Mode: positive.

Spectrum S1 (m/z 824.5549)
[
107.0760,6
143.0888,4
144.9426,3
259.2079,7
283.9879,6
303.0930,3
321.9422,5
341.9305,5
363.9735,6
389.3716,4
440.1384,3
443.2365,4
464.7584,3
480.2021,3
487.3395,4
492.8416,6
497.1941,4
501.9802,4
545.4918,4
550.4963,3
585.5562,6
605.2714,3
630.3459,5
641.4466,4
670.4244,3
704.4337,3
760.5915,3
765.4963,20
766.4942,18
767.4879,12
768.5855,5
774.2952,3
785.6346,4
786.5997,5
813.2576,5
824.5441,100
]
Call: Tentative composition C44H84KNO8P+. Another ion of the same compound would help confirm this. Retention 19.3 min.

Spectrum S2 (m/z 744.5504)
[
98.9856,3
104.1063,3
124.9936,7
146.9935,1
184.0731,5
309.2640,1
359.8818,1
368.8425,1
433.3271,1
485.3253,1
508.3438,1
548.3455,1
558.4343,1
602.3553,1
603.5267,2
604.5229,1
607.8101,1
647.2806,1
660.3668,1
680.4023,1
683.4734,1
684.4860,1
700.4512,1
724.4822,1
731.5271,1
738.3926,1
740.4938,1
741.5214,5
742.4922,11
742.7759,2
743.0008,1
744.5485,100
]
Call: Tentative composition C41H79NO8P+. Retention 20.5 min.

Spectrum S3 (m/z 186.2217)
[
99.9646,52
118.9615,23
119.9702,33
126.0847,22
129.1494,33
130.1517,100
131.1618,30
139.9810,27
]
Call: Tentative composition C12H28N+. Some main peaks are unassigned, so the spectrum may be mixed. Retention 21.2 min.

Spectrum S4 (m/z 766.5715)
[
91.0513,1
98.9757,1
103.0380,2 C4H7O3+
104.1021,2
124.9985,7 C2H6O4P+
184.0833,3
185.0703,1
186.0795,1
282.2526,1
286.9171,1
304.2475,2 C16H34NO4+
341.2858,3 C24H37O+
348.7921,2
354.3438,1
362.0721,1
376.3362,1
389.0463,1
406.2242,1
439.0556,2
460.3221,1
480.3525,1
526.4938,2 C36H64NO+
528.3168,1
549.2035,1
599.9789,1
612.5430,1 C37H75NO3P+
623.4855,2
625.5037,2
627.5292,7
628.5391,3 C37H75NO4P+
641.9078,1
678.4529,1
706.4880,2
749.4874,1
764.5149,1
766.5663,100 C44H81NO7P+ precursor
]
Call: Tentative composition C44H81NO7P+. Confidence 0.57. Retention 19.5 min.

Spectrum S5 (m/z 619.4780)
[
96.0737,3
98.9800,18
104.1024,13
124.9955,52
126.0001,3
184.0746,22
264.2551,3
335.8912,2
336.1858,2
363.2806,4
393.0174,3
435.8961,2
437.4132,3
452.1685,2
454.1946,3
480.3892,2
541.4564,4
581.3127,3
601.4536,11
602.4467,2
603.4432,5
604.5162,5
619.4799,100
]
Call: Tentative composition C33H68N2O6P+. Retention 19.2 min.

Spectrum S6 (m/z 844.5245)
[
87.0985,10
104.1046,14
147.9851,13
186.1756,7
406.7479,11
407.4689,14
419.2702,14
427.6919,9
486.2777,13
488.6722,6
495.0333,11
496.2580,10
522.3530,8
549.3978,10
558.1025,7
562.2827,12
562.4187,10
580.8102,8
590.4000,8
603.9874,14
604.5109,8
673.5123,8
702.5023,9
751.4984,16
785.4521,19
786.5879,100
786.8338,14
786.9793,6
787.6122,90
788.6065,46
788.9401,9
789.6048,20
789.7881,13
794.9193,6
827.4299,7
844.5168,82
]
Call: Tentative composition C46H80KNO8P+. Another ion of the same compound would help confirm this. Some main peaks are unassigned, so the spectrum may be mixed. Retention 20.3 min.

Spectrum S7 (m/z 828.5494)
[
95.0738,3
125.0124,5
131.0914,3
136.1133,3 C9H14N+
146.9787,11
147.9849,4
151.1056,4
307.9022,4
351.2280,3
352.2182,5
395.3306,5
415.2250,4
416.2861,4 C20H44NNaO4P+
443.2495,3
513.2314,4
515.2643,3
537.4911,4 C34H65O4+
624.4895,4
625.5042,4
645.4692,7
646.4894,15
647.4976,5
648.5198,4
649.5212,3
657.2752,3
681.3659,4
702.4128,3 C37H62NNaO8P+
729.5988,3
756.4299,4
769.4645,10
770.4922,18
771.4832,27 C43H73NaO8P+ loss of C3H7N
772.5147,7 C43H76NNaO7P+ loss of C3H4O
780.4789,3
786.6107,9
828.5419,100 C46H80NNaO8P+ precursor
]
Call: A weak lead: PC O-38:7;O, C46H80NO8P, [M+Na]+. Confidence 0.57. Retention 20.2 min.

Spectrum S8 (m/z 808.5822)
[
95.0758,2
98.1010,2
98.9794,4
104.1016,9
107.0856,3 C8H11+
124.9990,40 C2H6O4P+
126.0071,5
146.9815,3
161.1351,2
184.0717,34 C5H15NO4P+
305.9529,2
443.2512,3
488.2348,2 C23H39NO8P+
546.3086,2
547.9777,2
605.5565,2 C36H78O4P+
611.5984,2 C39H79O4+
625.5042,5
626.5198,4 C37H73NO4P+
627.5411,2
639.8859,2
647.5492,2
671.4919,3
679.8277,2
705.7401,3
749.4924,6
750.5184,7
774.9044,2
784.6368,2
786.6073,3
787.5951,2
793.6842,4
806.4450,2
806.5878,2
807.0004,2
808.5806,100 C46H83NO8P+ precursor
]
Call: Likely formula C46H82NO8P ([M+H]+, ion C46H83NO8P+). Confidence 0.79. Retention 20.1 min.

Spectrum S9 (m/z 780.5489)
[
86.0938,1
93.0630,1
95.0753,1
97.1031,1
98.0709,1
104.1006,3
109.1003,4 C8H13+
124.9956,4
146.9793,3
164.9892,1
184.0759,6 C12H10NO+
286.9802,1
340.1425,1
388.2805,1
395.3133,1 C24H43O4+
442.1602,1 C20H29NO8P+
455.2064,1
464.0682,1
465.2255,1
466.2302,1 C24H37NO6P+
575.4908,3
597.4807,4
598.4836,3
599.6242,1
639.5618,1
641.4592,1
647.6091,1
671.6104,1
720.4639,1
721.4693,11
722.4800,6 C40H69NO8P+ loss of C4H10
723.4849,3
724.4716,1
778.1809,1
780.5449,100 C44H79NO8P+ precursor
]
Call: Tentative composition C44H79NO8P+. Confidence 0.74. Retention 19.3 min.

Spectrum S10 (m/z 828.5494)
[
92.0547,1
95.0802,4
103.0501,2
104.0560,2
105.0613,3
107.0918,2
109.0968,2
110.1094,1
117.0981,2
133.0976,2
146.9815,3 C2H5NaO4P+
313.2632,1
329.0257,2
371.9817,2
378.3886,2
390.9948,2
442.2177,2
513.2502,3
515.2396,1
551.3497,2
573.2518,1 C29H43NaO8P+
624.5026,5
645.4745,9
646.4909,13
647.4841,10
729.5535,1
769.4748,13 C43H71NaO8P+ loss of C3H9N
770.4807,13
771.4880,8 C43H73NaO8P+ loss of C3H7N
771.7615,2
772.5184,2
774.5549,1
787.5859,3
824.9963,2
825.3620,2
828.5490,100 C46H80NNaO8P+ precursor
]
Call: Likely the lipid PC O-38:7;O (C46H80NO8P, [M+Na]+). Confidence 0.74. Retention 20.8 min.

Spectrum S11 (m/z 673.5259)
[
95.0769,1
98.9823,1 H4O4P+
104.1001,4
124.9991,17
183.9882,1
184.0760,10 C12H10NO+
279.0093,1
282.0821,1
308.3170,1
309.1985,2
326.2340,1
379.0778,2
396.3222,2 C20H47NO4P+
415.2477,2
459.2664,2
460.2713,2
476.2899,2
481.3715,1 C24H54N2O5P+
489.2599,1
490.2422,1
496.3264,1
500.3171,1
518.3345,2
522.2495,1
523.2391,1
545.3080,1
586.7125,1
597.8195,1
606.7888,2
613.3504,1
652.9822,1
655.5202,7 C37H72N2O5P+ loss of H2O
656.5702,1
657.5334,2
670.6257,1
673.5225,100 C37H74N2O6P+ precursor
]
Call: Likely formula C37H73N2O6P ([M+H]+, ion C37H74N2O6P+). Class: Sphingolipids. Confidence 0.76. Retention 21.7 min.

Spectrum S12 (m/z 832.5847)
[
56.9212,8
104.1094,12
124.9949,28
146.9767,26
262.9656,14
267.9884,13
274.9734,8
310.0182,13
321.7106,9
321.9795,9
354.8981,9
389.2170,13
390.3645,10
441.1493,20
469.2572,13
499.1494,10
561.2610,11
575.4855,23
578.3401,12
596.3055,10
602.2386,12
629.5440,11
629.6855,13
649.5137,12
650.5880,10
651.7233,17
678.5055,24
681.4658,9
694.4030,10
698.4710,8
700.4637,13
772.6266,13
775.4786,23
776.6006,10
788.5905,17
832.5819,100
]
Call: Tentative composition C46H84NNaO8P+. Another ion of the same compound would help confirm this. Retention 21.5 min.

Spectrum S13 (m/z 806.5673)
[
95.0765,1
98.9816,3
104.1058,8 C5H14NO+
123.1169,1 C9H15+
124.9966,25
125.9967,1
146.9825,5 C4H4O4P+
184.0753,26 C12H10NO+
185.0768,2
186.0822,1
603.5260,3
604.5189,2
625.5173,1
749.5079,5 C43H74O8P+ loss of C3H7N
806.5621,100 C46H81NO8P+ precursor
]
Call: Tentative composition C46H81NO8P+. A better scan would help confirm this. Confidence 0.71. Retention 20.9 min.

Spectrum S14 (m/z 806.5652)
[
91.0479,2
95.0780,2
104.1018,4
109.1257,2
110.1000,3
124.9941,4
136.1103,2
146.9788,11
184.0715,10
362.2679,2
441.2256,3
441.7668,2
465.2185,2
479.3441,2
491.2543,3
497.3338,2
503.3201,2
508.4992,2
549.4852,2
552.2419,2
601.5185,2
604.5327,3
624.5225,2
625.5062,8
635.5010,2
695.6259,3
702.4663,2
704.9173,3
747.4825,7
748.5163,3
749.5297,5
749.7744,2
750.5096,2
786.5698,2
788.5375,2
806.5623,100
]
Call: Tentative composition C46H81NO8P+. Retention 21.5 min.

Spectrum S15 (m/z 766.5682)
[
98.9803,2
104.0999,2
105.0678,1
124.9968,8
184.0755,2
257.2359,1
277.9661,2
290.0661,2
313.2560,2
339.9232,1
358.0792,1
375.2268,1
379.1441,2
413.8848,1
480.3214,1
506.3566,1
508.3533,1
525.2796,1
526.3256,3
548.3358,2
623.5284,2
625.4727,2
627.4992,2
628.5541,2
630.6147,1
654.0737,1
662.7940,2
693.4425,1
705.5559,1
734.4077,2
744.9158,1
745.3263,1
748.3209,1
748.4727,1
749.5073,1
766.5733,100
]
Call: Tentative composition C44H81NO7P+. Retention 18.9 min.

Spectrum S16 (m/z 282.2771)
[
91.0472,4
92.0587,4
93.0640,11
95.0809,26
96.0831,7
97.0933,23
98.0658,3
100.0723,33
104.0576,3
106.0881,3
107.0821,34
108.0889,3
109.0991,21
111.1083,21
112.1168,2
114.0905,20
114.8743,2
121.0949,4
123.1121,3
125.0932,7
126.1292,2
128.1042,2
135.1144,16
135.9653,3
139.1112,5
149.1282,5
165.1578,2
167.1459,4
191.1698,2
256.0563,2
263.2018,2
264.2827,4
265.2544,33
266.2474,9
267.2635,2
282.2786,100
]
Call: Tentative composition C18H36NO+. May be an in-source fragment. Some main peaks are unassigned, so the spectrum may be mixed. Retention 19.1 min.

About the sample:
Organism: Homo sapiens
MS platform: micrOTOF-Q II
Extract: acetonitrile-methanol (1:1)
Material: blood
Clinical group: COVID-19 (SARS-CoV-2), hospitalized
Method: reverse phase C18, ESI positive, micrOTOF-Q II
Dataset: Randomized clinical trial for the treatment of moderate to severe cases of the disease caused by the new coronavirus-2019 with chloroquine and placebo versus chloroquine and colchicine
Tags: SARS-CoV-2, Covid-19, chloroquine, colchicine, CoronaMassKB
MassIVE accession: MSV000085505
